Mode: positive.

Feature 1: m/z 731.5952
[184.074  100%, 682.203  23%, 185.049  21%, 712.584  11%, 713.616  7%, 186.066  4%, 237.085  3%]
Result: A weak lead: SM 36:2;O2, C41H81N2O6P, [M+H]+. What was isolated is the M+2 isotope of that ion. Confidence 0.57. Observed at 18.3 min.

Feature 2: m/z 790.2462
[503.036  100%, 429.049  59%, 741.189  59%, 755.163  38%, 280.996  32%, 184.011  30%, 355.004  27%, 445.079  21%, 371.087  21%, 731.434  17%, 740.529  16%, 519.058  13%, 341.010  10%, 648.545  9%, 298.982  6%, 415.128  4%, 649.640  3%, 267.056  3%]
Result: Likely siloxane background ion. This scan alone may not settle the call. Confidence 0.93. Observed at 17.0 min.

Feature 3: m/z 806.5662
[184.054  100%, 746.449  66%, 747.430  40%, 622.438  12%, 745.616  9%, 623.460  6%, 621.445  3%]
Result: Ion formula probably C46H81NO8P+. This scan alone may not settle the call. Observed at 17.4 min.

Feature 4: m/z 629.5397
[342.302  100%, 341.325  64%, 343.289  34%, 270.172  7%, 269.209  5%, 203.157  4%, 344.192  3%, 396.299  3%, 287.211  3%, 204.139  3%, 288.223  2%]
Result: Ion formula probably C41H71O4+. What was isolated is the M+2 isotope of that ion. Observed at 16.9 min.

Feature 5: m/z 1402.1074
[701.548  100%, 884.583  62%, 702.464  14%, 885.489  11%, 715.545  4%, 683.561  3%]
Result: Ion formula probably C78H155N4O12P2+. This ion alone may not settle the call. Some main peaks are unassigned, so the spectrum may be mixed. Observed at 16.1 min.

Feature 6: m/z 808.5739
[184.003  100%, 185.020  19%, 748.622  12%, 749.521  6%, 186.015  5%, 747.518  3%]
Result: A weak lead: PC 38:6, C46H80NO8P, [M+H]+. What was isolated is the M+2 isotope of that ion. Confidence 0.58. Observed at 17.4 min.

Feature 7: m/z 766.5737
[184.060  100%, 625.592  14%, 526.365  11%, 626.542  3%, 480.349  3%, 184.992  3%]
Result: Ion formula probably C44H81NO7P+. This scan alone may not settle the call. Confidence 0.88. Observed at 19.4 min.

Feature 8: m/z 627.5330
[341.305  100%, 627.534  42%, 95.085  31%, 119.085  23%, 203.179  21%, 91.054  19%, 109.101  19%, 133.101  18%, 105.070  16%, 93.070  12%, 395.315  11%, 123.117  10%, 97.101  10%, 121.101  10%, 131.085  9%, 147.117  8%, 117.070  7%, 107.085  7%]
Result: Ion formula probably C41H71O4+. Observed at 16.8 min.

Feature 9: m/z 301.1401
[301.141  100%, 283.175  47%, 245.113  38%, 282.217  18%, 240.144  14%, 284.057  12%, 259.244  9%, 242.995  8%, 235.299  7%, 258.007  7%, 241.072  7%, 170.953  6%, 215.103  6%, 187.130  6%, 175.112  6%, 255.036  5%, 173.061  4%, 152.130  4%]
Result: Ion formula probably C16H22NaO4+. Observed at 16.7 min.

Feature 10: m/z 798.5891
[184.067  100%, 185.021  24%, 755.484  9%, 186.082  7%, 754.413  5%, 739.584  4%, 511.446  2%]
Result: Ion formula probably C45H83NO8P+. What was isolated is the M+2 isotope of that ion. Observed at 19.5 min.

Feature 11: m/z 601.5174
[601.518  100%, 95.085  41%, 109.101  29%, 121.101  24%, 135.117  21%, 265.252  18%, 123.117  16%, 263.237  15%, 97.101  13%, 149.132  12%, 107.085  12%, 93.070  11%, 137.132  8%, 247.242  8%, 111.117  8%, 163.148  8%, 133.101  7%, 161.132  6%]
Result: C39H69O4+; most likely C39H70O5 as [M+H-H2O]+. No structure assigned. Confidence 0.84. Observed at 15.4 min.

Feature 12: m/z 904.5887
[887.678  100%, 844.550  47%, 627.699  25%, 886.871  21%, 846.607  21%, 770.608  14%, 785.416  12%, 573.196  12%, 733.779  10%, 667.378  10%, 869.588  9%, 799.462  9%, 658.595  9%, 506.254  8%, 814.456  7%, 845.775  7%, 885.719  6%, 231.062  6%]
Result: Ion formula probably C47H87NO13P+. Observed at 16.9 min.

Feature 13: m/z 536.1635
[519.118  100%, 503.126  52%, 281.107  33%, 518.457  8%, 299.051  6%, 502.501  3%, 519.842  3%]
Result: Likely siloxane background ion. This scan alone may not settle the call. Confidence 0.93. Observed at 18.4 min.

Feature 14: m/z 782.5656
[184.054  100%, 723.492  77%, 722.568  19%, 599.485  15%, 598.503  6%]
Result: Neutral losses: C3H9N to 723.492. Ion formula probably C44H81NO8P+. Observed at 18.8 min.

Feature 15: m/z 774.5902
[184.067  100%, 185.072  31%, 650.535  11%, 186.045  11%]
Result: Ion formula probably C43H83NO8P+. What was isolated is the M+2 isotope of that ion. Observed at 19.4 min.

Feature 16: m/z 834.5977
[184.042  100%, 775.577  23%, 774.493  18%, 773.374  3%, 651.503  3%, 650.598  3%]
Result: Ion formula probably C48H85NO8P+. This scan alone may not settle the call. Observed at 19.1 min.

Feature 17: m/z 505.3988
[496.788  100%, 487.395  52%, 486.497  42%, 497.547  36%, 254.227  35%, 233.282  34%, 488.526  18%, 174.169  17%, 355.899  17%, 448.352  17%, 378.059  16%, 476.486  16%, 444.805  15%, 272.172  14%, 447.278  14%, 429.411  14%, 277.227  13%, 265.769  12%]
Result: Likely siloxane background ion. This scan alone may not settle the call. Confidence 0.93. Observed at 15.8 min.

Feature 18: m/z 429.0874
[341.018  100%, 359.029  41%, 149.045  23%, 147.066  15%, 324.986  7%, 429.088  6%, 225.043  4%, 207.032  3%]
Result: Likely siloxane background ion. Confidence 0.95. Observed at 16.2 min.

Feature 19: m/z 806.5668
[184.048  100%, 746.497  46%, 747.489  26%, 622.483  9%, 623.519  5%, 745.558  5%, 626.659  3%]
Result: Ion formula probably C46H81NO8P+. This scan alone may not settle the call. Observed at 17.8 min.

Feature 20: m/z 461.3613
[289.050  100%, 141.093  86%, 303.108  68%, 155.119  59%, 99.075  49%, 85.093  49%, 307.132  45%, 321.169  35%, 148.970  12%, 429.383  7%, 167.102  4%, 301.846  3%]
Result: Composition C29H49O4+; not identified further. This scan alone may not settle the call. Some main peaks are unassigned, so the spectrum may be mixed. Observed at 16.1 min.

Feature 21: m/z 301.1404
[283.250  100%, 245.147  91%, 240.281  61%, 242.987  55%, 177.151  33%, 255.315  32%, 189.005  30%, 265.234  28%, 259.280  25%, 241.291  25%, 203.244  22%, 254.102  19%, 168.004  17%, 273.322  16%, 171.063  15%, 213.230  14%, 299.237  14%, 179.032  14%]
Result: Ion formula probably C16H22NaO4+. This scan alone may not settle the call. Observed at 15.5 min.

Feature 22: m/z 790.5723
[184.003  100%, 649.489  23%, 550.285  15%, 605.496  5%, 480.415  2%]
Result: Ion formula probably C46H81NO7P+. This scan alone may not settle the call. Confidence 0.82. Observed at 19.0 min.

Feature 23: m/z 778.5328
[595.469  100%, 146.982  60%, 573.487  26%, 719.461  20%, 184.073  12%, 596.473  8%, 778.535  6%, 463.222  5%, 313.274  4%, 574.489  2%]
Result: Neutral losses: C3H9N to 719.461. Ion formula probably C42H78NNaO8P+. Confidence 0.51. Observed at 17.7 min.

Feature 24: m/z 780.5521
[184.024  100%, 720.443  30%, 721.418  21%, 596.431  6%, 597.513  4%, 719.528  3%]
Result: Probably PC 36:5, C44H78NO8P, as [M+H]+. Confidence 0.84. Observed at 17.5 min.

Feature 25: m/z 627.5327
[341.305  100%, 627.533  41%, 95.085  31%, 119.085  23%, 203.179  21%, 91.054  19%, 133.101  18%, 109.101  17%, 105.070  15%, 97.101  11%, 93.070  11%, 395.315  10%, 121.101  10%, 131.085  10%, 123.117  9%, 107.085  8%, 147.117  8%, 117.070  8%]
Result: Ion formula probably C41H71O4+. Observed at 17.2 min.

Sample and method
Source: Homo sapiens
Preparation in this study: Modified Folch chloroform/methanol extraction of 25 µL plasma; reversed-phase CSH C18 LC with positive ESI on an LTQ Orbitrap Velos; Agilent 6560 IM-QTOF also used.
Extract: modified Folch chloroform/methanol
Method: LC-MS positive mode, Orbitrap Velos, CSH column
Material: plasma
Title: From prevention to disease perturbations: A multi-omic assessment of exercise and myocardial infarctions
